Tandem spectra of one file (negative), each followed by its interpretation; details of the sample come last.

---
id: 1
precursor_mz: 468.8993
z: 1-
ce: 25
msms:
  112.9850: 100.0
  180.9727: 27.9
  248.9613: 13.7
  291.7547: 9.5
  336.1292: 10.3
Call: Likely salt cluster ion: C7H3O10F6Na3K-. Confidence 0.67. Retention 1188 s.

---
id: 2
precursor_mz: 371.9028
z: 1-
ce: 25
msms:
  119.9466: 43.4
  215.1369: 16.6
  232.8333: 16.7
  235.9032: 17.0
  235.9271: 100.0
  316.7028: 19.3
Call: Likely inorganic or metal-containing ion. Confidence 0.65. Retention 1189 s.

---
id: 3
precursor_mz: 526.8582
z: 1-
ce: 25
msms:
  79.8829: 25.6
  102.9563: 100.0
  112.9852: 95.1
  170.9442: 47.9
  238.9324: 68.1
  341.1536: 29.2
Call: Likely inorganic or metal-containing ion. Confidence 0.80. Retention 1189 s.

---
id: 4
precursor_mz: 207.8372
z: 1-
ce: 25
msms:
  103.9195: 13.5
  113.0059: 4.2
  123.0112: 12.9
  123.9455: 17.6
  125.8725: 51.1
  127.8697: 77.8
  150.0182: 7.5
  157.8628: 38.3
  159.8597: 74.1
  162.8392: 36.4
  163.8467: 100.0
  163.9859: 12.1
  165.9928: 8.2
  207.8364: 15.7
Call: Likely inorganic or metal-containing ion. Confidence 0.80. Retention 1190 s.

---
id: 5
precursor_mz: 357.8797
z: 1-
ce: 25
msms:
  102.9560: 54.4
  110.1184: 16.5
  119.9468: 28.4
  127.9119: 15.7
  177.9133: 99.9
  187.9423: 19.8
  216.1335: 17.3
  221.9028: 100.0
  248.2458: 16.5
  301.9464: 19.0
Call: Likely inorganic or metal-containing ion. Confidence 0.80. Retention 1190 s.

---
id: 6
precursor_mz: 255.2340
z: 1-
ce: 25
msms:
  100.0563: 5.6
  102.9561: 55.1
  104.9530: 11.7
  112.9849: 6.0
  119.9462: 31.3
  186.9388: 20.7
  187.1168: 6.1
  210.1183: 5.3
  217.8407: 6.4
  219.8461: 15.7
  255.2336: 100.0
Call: The ion is C16H31O2-. Much of the strong signal is not assigned to this ion. The spectrum may be mixed. Retention 1191 s.

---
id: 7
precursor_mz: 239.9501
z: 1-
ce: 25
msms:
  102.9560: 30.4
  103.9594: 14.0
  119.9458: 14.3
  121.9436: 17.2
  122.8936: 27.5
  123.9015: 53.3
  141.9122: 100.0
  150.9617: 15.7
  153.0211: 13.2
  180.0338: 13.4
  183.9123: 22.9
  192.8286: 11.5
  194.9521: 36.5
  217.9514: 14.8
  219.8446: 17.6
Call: Likely inorganic or metal-containing ion. Confidence 0.80. Retention 1191 s.

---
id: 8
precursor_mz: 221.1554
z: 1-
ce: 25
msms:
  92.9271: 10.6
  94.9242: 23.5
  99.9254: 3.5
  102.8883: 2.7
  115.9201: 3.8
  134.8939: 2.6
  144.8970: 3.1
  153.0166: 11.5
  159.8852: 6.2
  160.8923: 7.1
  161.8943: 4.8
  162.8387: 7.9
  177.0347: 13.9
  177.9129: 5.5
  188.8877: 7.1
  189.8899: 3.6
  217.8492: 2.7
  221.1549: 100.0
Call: Best ion formula, uncertain: C14H21O2-. The spectrum may be mixed. Retention 1192 s.

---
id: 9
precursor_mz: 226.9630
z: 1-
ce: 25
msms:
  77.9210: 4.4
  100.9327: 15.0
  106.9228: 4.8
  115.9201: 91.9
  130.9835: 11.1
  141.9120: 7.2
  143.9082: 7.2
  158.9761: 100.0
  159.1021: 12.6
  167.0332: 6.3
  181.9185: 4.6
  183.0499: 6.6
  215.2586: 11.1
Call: Likely inorganic or metal-containing ion. Confidence 0.80. Retention 1193 s.

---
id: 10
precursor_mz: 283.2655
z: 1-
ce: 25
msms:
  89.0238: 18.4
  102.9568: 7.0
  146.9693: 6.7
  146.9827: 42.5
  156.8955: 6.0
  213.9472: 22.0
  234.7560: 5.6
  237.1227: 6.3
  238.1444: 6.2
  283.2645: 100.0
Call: Best ion formula, uncertain: C18H35O2-. This scan alone may not settle the call. Retention 1194 s.

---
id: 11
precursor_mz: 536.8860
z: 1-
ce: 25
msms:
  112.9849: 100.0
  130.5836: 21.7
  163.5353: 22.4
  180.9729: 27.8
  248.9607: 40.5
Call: Likely inorganic or metal-containing ion. Confidence 0.80. Retention 1194 s.

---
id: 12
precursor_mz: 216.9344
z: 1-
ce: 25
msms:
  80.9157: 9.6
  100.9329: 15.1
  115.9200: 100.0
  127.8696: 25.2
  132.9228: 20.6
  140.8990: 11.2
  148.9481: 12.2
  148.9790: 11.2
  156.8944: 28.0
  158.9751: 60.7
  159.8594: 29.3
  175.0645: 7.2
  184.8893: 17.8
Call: Likely inorganic or metal-containing ion. Confidence 0.80. The spectrum may be mixed. Retention 1194 s.

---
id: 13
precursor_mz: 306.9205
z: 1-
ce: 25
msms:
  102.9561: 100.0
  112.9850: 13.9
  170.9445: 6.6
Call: Likely inorganic or metal-containing ion. This scan alone may not settle the call. Confidence 0.78. Retention 1194 s.

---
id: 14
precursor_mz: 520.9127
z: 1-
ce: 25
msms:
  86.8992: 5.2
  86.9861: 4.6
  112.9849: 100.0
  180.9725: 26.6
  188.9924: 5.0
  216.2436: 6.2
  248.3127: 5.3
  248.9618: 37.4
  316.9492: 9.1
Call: Likely inorganic or metal-containing ion. Confidence 0.80. Retention 1194 s.

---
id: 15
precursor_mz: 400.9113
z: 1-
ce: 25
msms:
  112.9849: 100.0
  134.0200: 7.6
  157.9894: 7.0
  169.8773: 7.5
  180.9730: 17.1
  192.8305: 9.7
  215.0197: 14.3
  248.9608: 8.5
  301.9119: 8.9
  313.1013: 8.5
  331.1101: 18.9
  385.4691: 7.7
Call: Likely inorganic or metal-containing ion. Confidence 0.80. Retention 1195 s.

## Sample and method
Sample origin: Homo sapiens
Instrument: ABI Sciex 6600 TripleTOF
Sample: genotype: circLARP2 knockout; strain: PLC/PRF/5 (PLC) hepatocellular carcinoma cell line; material: Cultured cells; chromatography: HILIC; ACQUITY UPLC BEH Amide (100 x 2.1mm,1.7um)
Dataset: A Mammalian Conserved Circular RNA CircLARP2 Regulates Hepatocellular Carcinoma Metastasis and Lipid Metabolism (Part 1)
